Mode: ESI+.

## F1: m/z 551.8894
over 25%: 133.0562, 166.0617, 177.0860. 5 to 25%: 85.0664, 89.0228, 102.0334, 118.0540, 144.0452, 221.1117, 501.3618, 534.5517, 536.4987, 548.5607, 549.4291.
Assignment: By mass alone: 102.0334 C7H4N+, 89.0228 C3H5O3+. tR 444 s.

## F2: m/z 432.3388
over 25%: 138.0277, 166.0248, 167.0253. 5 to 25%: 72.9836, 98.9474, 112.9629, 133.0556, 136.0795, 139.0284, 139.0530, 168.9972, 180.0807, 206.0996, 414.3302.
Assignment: Losses from the precursor: H2O to 414.3302. tR 429 s.

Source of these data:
Source: Homo sapiens
Mass spectrometer: maXis
Study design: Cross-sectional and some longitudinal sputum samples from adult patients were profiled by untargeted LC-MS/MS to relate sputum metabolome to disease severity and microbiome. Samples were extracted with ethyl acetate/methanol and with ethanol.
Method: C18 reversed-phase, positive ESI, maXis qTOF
Material: sputum
Dataset: Cross Sectional CF Sputum Samples
